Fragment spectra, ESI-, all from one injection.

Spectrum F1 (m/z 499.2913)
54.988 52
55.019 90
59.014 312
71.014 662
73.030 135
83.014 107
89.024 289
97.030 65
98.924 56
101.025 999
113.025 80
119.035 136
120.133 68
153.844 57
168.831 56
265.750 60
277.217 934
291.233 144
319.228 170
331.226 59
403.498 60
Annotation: Best ion formula, uncertain: C26H43O9-. Collision energy 27.5.
Peak assignments: m/z 277.217 C18H29O2-; m/z 119.035 C4H7O4-; m/z 113.025 C5H5O3-; m/z 101.025 C4H5O3-; m/z 97.030 C5H5O2-; m/z 89.024 C3H5O3-; m/z 83.014 C4H3O2-; m/z 73.030 C3H5O2-; m/z 71.014 C3H3O2-; m/z 59.014 C2H3O2-; m/z 55.019 C3H3O-

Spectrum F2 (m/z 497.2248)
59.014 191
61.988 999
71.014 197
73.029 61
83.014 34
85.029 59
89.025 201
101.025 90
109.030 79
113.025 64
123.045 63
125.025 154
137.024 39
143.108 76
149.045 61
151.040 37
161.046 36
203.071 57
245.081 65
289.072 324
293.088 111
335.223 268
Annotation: Low-mass fragments fit 143.108 C8H15O2-, 125.025 C6H5O3-, 123.045 C7H7O2-, 113.025 C5H5O3-, 109.030 C6H5O2-, 101.025 C4H5O3-, 89.025 C3H5O3-, 85.029 C4H5O2-, 73.029 C3H5O2-, 71.014 C3H3O2-, 59.014 C2H3O2-. Formula: undetermined. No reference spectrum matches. Collision energy 27.5.

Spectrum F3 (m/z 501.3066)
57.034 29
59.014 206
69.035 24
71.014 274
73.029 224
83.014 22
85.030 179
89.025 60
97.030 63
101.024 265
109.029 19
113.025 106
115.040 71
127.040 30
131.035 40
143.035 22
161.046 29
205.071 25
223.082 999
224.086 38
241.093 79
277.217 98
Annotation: Low-mass fragments fit 115.040 C5H7O3-, 113.025 C5H5O3-, 101.024 C4H5O3-, 97.030 C5H5O2-, 89.025 C3H5O3-, 85.030 C4H5O2-, 73.029 C3H5O2-, 71.014 C3H3O2-, 59.014 C2H3O2-. Formula: undetermined. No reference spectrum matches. Collision energy 27.5.

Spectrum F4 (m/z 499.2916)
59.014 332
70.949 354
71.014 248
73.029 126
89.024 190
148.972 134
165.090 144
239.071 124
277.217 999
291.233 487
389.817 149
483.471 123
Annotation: Best ion formula, uncertain: C26H43O9-. Collision energy 27.5.
Peak assignments: m/z 291.233 C19H31O2-; m/z 277.217 C18H29O2-; m/z 89.024 C3H5O3-; m/z 73.029 C3H5O2-; m/z 71.014 C3H3O2-; m/z 59.014 C2H3O2-

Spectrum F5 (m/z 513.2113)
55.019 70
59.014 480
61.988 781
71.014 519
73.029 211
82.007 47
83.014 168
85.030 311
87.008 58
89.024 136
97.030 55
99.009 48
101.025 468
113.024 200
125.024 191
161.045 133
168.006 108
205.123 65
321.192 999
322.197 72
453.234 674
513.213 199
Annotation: Low-mass fragments fit 113.024 C5H5O3-, 101.025 C4H5O3-, 97.030 C5H5O2-, 89.024 C3H5O3-, 85.030 C4H5O2-, 83.014 C4H3O2-, 73.029 C3H5O2-, 71.014 C3H3O2-, 59.014 C2H3O2-, 55.019 C3H3O-. Formula: undetermined. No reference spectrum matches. Collision energy 27.5.

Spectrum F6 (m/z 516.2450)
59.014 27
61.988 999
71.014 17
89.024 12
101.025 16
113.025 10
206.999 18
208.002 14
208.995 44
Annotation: Best ion formula, uncertain: C24H38NO11-. Collision energy 27.5.
Peak assignments: m/z 208.995 C5H5O9-

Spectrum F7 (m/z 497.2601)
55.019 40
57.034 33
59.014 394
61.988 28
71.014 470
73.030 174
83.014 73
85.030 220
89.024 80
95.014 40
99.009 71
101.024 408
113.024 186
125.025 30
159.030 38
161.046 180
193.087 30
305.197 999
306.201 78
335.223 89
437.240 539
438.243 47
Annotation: Likely formula C20H38O10 ([M+CH3COO]-, ion C22H41O12-). Collision energy 27.5.
Peak assignments: m/z 437.240 C20H37O10- loss of C2H4O2; m/z 335.223 C20H31O4-; m/z 305.197 C15H29O6-; m/z 161.046 C6H9O5-; m/z 113.024 C5H5O3-; m/z 101.024 C4H5O3-; m/z 99.009 C4H3O3-; m/z 95.014 C5H3O2-; m/z 89.024 C3H5O3-; m/z 85.030 C4H5O2-; m/z 83.014 C4H3O2-; m/z 73.030 C3H5O2-; m/z 71.014 C3H3O2-; m/z 59.014 C2H3O2-; m/z 55.019 C3H3O-

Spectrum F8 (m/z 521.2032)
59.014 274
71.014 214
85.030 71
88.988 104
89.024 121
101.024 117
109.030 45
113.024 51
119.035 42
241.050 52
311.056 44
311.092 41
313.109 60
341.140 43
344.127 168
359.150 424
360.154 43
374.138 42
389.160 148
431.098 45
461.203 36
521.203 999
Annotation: Likely Isolariciresinol 9-O-glucoside, COc1cc(C2c3cc(O)c(OC)cc3CC(COC3OC(CO)C(O)C(O)C3O)C2CO)ccc1O or a close isomer (C26H34O11, [M-H]-). Class: Lignan glycosides. Collision energy 27.5.
Peak assignments: m/z 521.203 C26H33O11- precursor; m/z 359.150 C20H23O6-; m/z 344.127 C19H20O6-•; m/z 341.140 C20H21O5-; m/z 313.109 C18H17O5-; m/z 119.035 C4H7O4-; m/z 113.024 C5H5O3-; m/z 109.030 C6H5O2-; m/z 101.024 C4H5O3-; m/z 89.024 C3H5O3-; m/z 88.988 C2HO4-; m/z 85.030 C4H5O2-; m/z 71.014 C3H3O2-; m/z 59.014 C2H3O2-
Ranked candidates for C26H34O11 [M-H]-: Isolariciresinol 9-O-glucoside, COc1cc(C2c3cc(O)c(OC)cc3CC(COC3OC(CO)C(O)C(O)C3O)C2CO)ccc1O 0.09; Isolariciresinol 9'-O-glucoside, COc1cc(C2c3cc(O)c(OC)cc3CC(CO)C2COC2OC(CO)C(O)C(O)C2O)ccc1O 0.06; something else 0.85

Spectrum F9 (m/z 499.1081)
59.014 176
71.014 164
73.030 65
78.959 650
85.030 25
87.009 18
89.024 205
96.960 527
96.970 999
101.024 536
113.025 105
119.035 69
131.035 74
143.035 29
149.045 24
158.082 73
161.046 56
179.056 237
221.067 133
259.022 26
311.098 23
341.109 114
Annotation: Low-mass fragments fit 161.046 C6H9O5-, 131.035 C5H7O4-, 119.035 C4H7O4-, 113.025 C5H5O3-, 101.024 C4H5O3-, 89.024 C3H5O3-, 73.030 C3H5O2-, 71.014 C3H3O2-, 59.014 C2H3O2-. Candidate ion formulas, none certain: C15H24N4O13P-, score 0.36. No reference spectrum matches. Collision energy 27.5.

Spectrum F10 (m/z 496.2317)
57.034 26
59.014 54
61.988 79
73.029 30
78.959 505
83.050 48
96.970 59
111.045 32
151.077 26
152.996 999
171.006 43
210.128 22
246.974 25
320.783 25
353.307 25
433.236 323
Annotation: Likely formula C21H40NO10P ([M-H]-, ion C21H39NO10P-). Class: Glycerophospholipids. Collision energy 27.5.
Peak assignments: m/z 171.006 C3H8O6P-; m/z 152.996 C3H6O5P-; m/z 96.970 H2O4P-; m/z 83.050 C5H7O-; m/z 78.959 O3P-; m/z 59.014 C2H3O2-

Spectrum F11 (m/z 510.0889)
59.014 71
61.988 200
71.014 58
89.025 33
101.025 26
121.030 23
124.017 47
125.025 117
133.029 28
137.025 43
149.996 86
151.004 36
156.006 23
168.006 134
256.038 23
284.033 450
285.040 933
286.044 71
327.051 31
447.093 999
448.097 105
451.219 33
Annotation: Low-mass fragments fit 125.025 C6H5O3-, 71.014 C3H3O2-, 59.014 C2H3O2-. Formula: undetermined. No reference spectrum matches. Collision energy 27.5.

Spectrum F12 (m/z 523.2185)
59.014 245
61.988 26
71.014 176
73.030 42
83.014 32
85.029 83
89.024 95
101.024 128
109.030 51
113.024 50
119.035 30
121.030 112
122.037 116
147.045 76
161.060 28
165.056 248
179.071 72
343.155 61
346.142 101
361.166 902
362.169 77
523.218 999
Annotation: Tentatively Secoisolariciresinol monoglucoside, COc1cc(CC(CO)C(COC2OC(CO)C(O)C(O)C2O)Cc2ccc(O)c(OC)c2)ccc1O or a related isomer (C26H36O11, [M-H]-). Class: Lignan glycosides. Collision energy 27.5.
Peak assignments: m/z 523.218 C26H35O11- precursor; m/z 361.166 C20H25O6-; m/z 346.142 C19H22O6-•; m/z 343.155 C20H23O5-; m/z 179.071 C10H11O3-; m/z 165.056 C9H9O3-; m/z 147.045 C9H7O2-; m/z 122.037 C7H6O2-•; m/z 121.030 C7H5O2-; m/z 113.024 C5H5O3-; m/z 109.030 C6H5O2-; m/z 101.024 C4H5O3-; m/z 89.024 C3H5O3-; m/z 85.029 C4H5O2-; m/z 73.030 C3H5O2-; m/z 71.014 C3H3O2-; m/z 59.014 C2H3O2-
Ranked candidates for C26H36O11 [M-H]-: Secoisolariciresinol monoglucoside, COc1cc(CC(CO)C(COC2OC(CO)C(O)C(O)C2O)Cc2ccc(O)c(OC)c2)ccc1O 0.57; something else 0.43

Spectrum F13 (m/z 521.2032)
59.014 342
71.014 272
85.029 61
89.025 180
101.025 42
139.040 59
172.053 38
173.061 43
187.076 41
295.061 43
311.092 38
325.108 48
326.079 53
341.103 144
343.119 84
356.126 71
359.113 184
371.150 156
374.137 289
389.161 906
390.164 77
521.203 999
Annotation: Tentatively COc1cc2c(cc1O)C(c1cc(OC)c(O)c(OC)c1)C(COC1OCC(O)C(O)C1O)C(CO)C2 or a related isomer (C26H34O11, [M-H]-). Class: Lignan glycosides. Collision energy 27.5.
Peak assignments: m/z 521.203 C26H33O11- precursor; m/z 389.161 C21H25O7-; m/z 374.137 C20H22O7-•; m/z 343.119 C19H19O6-; m/z 311.092 C18H15O5-; m/z 173.061 C11H9O2-; m/z 139.040 C7H7O3-; m/z 101.025 C4H5O3-; m/z 89.025 C3H5O3-; m/z 85.029 C4H5O2-; m/z 71.014 C3H3O2-; m/z 59.014 C2H3O2-

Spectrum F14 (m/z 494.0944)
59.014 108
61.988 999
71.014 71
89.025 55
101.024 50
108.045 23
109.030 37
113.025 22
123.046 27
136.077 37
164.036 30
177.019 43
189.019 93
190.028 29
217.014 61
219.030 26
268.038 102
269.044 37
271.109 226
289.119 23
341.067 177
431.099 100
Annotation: Low-mass fragments fit 89.025 C3H5O3-, 71.014 C3H3O2-, 59.014 C2H3O2-. Formula: undetermined. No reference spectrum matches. Collision energy 27.5.

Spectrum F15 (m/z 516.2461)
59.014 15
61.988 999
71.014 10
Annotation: Best ion formula, uncertain: C24H38NO11-. Collision energy 27.5.

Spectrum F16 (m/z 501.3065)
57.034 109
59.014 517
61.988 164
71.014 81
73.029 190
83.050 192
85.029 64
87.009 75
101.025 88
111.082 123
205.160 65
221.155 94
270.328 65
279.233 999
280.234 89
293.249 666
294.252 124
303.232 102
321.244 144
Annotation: Best ion formula, uncertain: C26H45O9-. Collision energy 27.5.
Peak assignments: m/z 321.244 C20H33O3-; m/z 293.249 C19H33O2-; m/z 279.233 C18H31O2-; m/z 221.155 C14H21O2-; m/z 205.160 C14H21O-; m/z 111.082 C7H11O-; m/z 101.025 C4H5O3-; m/z 87.009 C3H3O3-; m/z 85.029 C4H5O2-; m/z 83.050 C5H7O-; m/z 73.029 C3H5O2-; m/z 71.014 C3H3O2-; m/z 59.014 C2H3O2-; m/z 57.034 C3H5O-

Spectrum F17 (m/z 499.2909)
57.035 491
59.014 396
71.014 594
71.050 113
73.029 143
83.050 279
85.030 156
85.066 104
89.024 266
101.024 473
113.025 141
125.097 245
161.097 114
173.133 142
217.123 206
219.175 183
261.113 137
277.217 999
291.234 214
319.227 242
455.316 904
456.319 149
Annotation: Best ion formula, uncertain: C26H43O9-. This spectrum alone may not be enough to confirm it. Collision energy 27.5.
Peak assignments: m/z 291.234 C19H31O2-; m/z 277.217 C18H29O2-; m/z 217.123 C14H17O2-; m/z 173.133 C13H17-; m/z 161.097 C11H13O-; m/z 125.097 C8H13O-; m/z 113.025 C5H5O3-; m/z 101.024 C4H5O3-; m/z 89.024 C3H5O3-; m/z 85.066 C5H9O-; m/z 85.030 C4H5O2-; m/z 83.050 C5H7O-; m/z 73.029 C3H5O2-; m/z 71.050 C4H7O-; m/z 71.014 C3H3O2-; m/z 59.014 C2H3O2-; m/z 57.035 C3H5O-

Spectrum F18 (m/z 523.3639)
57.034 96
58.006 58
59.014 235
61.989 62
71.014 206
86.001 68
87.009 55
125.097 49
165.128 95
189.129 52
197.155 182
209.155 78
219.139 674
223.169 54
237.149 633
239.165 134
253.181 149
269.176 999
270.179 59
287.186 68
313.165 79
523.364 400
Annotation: Best ion formula, uncertain: C30H51O7-. Collision energy 27.5.
Peak assignments: m/z 523.364 C30H51O7- precursor; m/z 287.186 C15H27O5-; m/z 269.176 C15H25O4-; m/z 253.181 C15H25O3-; m/z 239.165 C14H23O3-; m/z 237.149 C14H21O3-; m/z 219.139 C14H19O2-; m/z 209.155 C13H21O2-; m/z 197.155 C12H21O2-; m/z 189.129 C13H17O-; m/z 165.128 C11H17O-; m/z 125.097 C8H13O-; m/z 87.009 C3H3O3-; m/z 71.014 C3H3O2-; m/z 59.014 C2H3O2-; m/z 57.034 C3H5O-

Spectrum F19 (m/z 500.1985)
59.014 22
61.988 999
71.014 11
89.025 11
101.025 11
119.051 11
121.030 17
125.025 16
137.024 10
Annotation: Candidate ion formulas, none certain: C19H34NO14-, score 0.79; C32H26N3O3-, score 0.17. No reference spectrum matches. Collision energy 27.5.

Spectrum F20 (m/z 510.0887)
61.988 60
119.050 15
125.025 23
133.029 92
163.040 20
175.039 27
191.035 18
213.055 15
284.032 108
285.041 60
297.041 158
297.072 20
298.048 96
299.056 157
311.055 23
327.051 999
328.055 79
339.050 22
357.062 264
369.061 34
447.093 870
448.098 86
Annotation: Best ion formula, uncertain: C21H20NO14-. Collision energy 27.5.
Peak assignments: m/z 357.062 C18H13O8-; m/z 327.051 C17H11O7-; m/z 299.056 C16H11O6-; m/z 297.041 C16H9O6-; m/z 285.041 C15H9O6-; m/z 284.032 C15H8O6-•; m/z 133.029 C8H5O2-

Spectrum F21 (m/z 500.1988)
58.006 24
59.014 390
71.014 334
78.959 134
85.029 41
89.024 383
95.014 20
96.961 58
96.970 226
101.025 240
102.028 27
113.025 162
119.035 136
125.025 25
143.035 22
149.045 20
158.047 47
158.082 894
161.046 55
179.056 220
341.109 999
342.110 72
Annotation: The ion is C19H34NO14-. Collision energy 27.5.
Peak assignments: m/z 179.056 C6H11O6-; m/z 161.046 C6H9O5-; m/z 158.082 C7H12NO3-; m/z 158.047 C6H8NO4-; m/z 119.035 C4H7O4-; m/z 113.025 C5H5O3-; m/z 101.025 C4H5O3-; m/z 89.024 C3H5O3-; m/z 85.029 C4H5O2-; m/z 71.014 C3H3O2-; m/z 59.014 C2H3O2-

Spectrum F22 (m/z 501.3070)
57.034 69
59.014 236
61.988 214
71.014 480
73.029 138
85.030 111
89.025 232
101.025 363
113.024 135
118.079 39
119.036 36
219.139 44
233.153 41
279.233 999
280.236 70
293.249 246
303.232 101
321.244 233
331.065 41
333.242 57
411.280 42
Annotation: Best ion formula, uncertain: C26H45O9-. Collision energy 27.5.
Peak assignments: m/z 321.244 C20H33O3-; m/z 293.249 C19H33O2-; m/z 279.233 C18H31O2-; m/z 219.139 C14H19O2-; m/z 113.024 C5H5O3-; m/z 101.025 C4H5O3-; m/z 89.025 C3H5O3-; m/z 85.030 C4H5O2-; m/z 73.029 C3H5O2-; m/z 71.014 C3H3O2-; m/z 59.014 C2H3O2-; m/z 57.034 C3H5O-

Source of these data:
Species named by the depositors: Laurus nobilis
Mass spectrometer: Q Exactive
Study: Reference metabolome of Laurus nobilis, several tissues, redundant spectra removed
